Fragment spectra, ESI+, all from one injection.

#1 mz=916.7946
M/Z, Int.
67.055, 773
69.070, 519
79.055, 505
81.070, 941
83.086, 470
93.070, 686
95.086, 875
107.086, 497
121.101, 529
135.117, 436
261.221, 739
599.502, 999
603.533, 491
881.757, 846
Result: The ion is C57H106NO7+. tR 17.1 min.
Assigned peaks: 67.055 C5H7+; 69.070 C5H9+; 79.055 C6H7+; 81.070 C6H9+; 83.086 C6H11+; 93.070 C7H9+; 95.086 C7H11+; 107.086 C8H11+; 121.101 C9H13+; 135.117 C10H15+

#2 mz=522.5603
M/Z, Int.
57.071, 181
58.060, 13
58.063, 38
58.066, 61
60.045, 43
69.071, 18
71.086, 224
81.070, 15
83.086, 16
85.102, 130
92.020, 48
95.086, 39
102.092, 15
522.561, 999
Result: Ion C35H72NO+, likely [M+H]+ of C35H71NO; structure open. A better scan would help confirm this. tR 17.1 min.
Assigned peaks: 57.071 C4H9+; 58.066 C3H8N+; 60.045 C2H6NO+; 69.071 C5H9+; 71.086 C5H11+; 81.070 C6H9+; 83.086 C6H11+; 85.102 C6H13+; 95.086 C7H11+; 102.092 C5H12NO+; 522.561 C35H72NO+ precursor

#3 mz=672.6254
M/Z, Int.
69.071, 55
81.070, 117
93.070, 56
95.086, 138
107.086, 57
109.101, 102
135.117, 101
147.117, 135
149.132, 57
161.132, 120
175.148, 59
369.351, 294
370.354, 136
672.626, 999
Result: Fragments with one fitting formula: 149.132 C11H17+, 147.117 C11H15+, 135.117 C10H15+, 109.101 C8H13+, 107.086 C8H11+, 95.086 C7H11+, 93.070 C7H9+, 81.070 C6H9+, 69.071 C5H9+. tR 17.1 min.

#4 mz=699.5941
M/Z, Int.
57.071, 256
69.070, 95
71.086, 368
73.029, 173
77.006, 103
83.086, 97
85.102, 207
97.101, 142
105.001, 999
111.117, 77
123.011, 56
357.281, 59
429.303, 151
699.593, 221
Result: Ion C42H83O5S+, likely [M+H]+ of C42H82O5S; structure open. tR 17.1 min.
Ranked candidates for C42H82O5S [M+H]+: octadecyl 3-(3-octadecoxy-3-oxopropyl)sulfinylpropanoate, CCCCCCCCCCCCCCCCCCOC(=O)CCS(=O)CCC(=O)OCCCCCCCCCCCCCCCCCC: 0.30; CC(C)CCCCCCCCCCCCCCCOC(=O)CC[S+]([O-])CCC(=O)OCCCCCCCCCCCCCCCC(C)C (in silico): 0.03; not listed: 0.67
Assigned peaks: 57.071 C4H9+; 69.070 C5H9+; 71.086 C5H11+; 73.029 C3H5O2+; 77.006 C2H5OS+; 83.086 C6H11+; 85.102 C6H13+; 97.101 C7H13+; 105.001 C3H5O2S+; 111.117 C8H15+; 123.011 C3H7O3S+; 357.281 C24H37O2+; 429.303 C24H45O4S+; 699.593 C42H83O5S+ precursor

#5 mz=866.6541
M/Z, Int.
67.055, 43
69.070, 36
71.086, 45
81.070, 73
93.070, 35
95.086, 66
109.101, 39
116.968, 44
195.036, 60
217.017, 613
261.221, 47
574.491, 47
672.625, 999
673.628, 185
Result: Fragments with one fitting formula: 95.086 C7H11+, 81.070 C6H9+. tR 17.1 min.

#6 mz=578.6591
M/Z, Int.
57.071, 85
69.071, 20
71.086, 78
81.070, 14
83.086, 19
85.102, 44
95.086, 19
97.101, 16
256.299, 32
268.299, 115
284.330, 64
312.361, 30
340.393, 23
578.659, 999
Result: Best ion formula, uncertain: C40H84N+. Class: Organonitrogen compounds. tR 17.1 min.
Assigned peaks: 57.071 C4H9+; 69.071 C5H9+; 71.086 C5H11+; 83.086 C6H11+; 85.102 C6H13+; 97.101 C7H13+; 340.393 C23H50N+; 578.659 C40H84N+ precursor

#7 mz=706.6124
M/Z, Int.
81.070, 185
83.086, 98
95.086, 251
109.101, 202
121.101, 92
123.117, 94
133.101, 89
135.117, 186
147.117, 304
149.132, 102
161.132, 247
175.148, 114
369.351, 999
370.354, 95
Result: The ion is C47H80NO3+. Class: Steroids and steroid derivatives. tR 17.1 min.
Assigned peaks: 81.070 C6H9+; 83.086 C6H11+; 95.086 C7H11+; 109.101 C8H13+; 121.101 C9H13+; 123.117 C9H15+; 133.101 C10H13+; 135.117 C10H15+; 147.117 C11H15+; 149.132 C11H17+; 161.132 C12H17+; 175.148 C13H19+

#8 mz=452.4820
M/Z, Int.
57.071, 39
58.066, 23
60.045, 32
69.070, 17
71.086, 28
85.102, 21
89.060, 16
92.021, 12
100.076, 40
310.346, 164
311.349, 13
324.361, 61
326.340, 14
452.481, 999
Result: Best ion formula, uncertain: C30H62NO+. tR 17.1 min.

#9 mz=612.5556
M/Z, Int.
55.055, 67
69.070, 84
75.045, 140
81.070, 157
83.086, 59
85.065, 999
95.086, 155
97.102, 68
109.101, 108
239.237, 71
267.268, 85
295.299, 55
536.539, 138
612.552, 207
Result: Best ion formula, uncertain: C37H74NO5+. tR 17.2 min.
Assigned peaks: 55.055 C4H7+; 69.070 C5H9+; 75.045 C3H7O2+; 81.070 C6H9+; 83.086 C6H11+; 85.065 C5H9O+; 95.086 C7H11+; 97.102 C7H13+; 109.101 C8H13+; 239.237 C16H31O+; 536.539 C35H70NO2+; 612.552 C37H74NO5+ precursor

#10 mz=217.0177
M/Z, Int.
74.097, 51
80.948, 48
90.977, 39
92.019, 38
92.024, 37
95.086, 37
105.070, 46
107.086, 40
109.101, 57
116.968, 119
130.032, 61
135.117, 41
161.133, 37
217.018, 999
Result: Reads as inorganic or metal-containing ion. A better scan would help confirm this. tR 17.2 min.

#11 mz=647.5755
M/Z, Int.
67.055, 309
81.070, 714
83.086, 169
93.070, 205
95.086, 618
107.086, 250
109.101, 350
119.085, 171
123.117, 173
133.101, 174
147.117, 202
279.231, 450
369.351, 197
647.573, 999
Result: Fragments with one fitting formula: 147.117 C11H15+, 133.101 C10H13+, 123.117 C9H15+, 119.085 C9H11+, 109.101 C8H13+, 107.086 C8H11+, 95.086 C7H11+, 93.070 C7H9+, 83.086 C6H11+, 81.070 C6H9+, 67.055 C5H7+. tR 17.2 min.

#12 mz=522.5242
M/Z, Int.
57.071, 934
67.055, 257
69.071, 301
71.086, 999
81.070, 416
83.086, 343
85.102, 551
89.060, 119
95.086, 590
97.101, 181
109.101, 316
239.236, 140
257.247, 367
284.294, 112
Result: Ion C34H68NO2+, likely [M+H]+ of C34H67NO2; structure open. tR 17.2 min.
Assigned peaks: 57.071 C4H9+; 67.055 C5H7+; 69.071 C5H9+; 71.086 C5H11+; 81.070 C6H9+; 83.086 C6H11+; 85.102 C6H13+; 95.086 C7H11+; 97.101 C7H13+; 109.101 C8H13+; 284.294 C18H38NO+

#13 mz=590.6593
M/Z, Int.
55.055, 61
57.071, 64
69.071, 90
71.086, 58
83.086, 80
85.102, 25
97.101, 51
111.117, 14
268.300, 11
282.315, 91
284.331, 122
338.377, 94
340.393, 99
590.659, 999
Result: Ion C41H84N+, likely [M]+ of C41H84N; structure open. Class: Organonitrogen compounds. tR 17.2 min.
Ranked candidates for C41H84N [M]+: [(Z)-docos-13-enyl]-heptadecyl-dimethylazanium, CCCCCCCCC=CCCCCCCCCCCCC[N+](C)(C)CCCCCCCCCCCCCCCCC: 0.21; not listed: 0.79
Assigned peaks: 55.055 C4H7+; 57.071 C4H9+; 69.071 C5H9+; 71.086 C5H11+; 83.086 C6H11+; 85.102 C6H13+; 97.101 C7H13+; 111.117 C8H15+; 268.300 C18H38N+; 284.331 C19H42N+; 590.659 C41H84N+ precursor

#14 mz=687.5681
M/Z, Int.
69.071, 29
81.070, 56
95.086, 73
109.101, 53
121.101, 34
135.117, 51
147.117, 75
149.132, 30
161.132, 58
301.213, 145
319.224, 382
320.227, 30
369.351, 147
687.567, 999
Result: Best ion formula, uncertain: C45H76NaO3+. tR 17.2 min.
Assigned peaks: 69.071 C5H9+; 81.070 C6H9+; 95.086 C7H11+; 109.101 C8H13+; 121.101 C9H13+; 135.117 C10H15+; 147.117 C11H15+; 149.132 C11H17+; 161.132 C12H17+; 301.213 C18H30NaO2+; 687.567 C45H76NaO3+ precursor

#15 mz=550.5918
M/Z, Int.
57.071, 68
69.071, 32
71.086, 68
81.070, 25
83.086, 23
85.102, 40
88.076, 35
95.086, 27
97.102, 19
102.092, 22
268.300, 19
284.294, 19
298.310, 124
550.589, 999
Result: Fragments with one fitting formula: 102.092 C5H12NO+, 97.102 C7H13+, 95.086 C7H11+, 88.076 C4H10NO+, 85.102 C6H13+, 83.086 C6H11+, 81.070 C6H9+, 71.086 C5H11+, 69.071 C5H9+. tR 17.2 min.

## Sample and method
Organism: Homo sapiens
Mass spectrometer: Q-Exactive MS
Study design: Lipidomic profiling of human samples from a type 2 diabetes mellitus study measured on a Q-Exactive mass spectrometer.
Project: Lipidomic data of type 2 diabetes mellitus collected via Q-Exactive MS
Tags: metabolomics
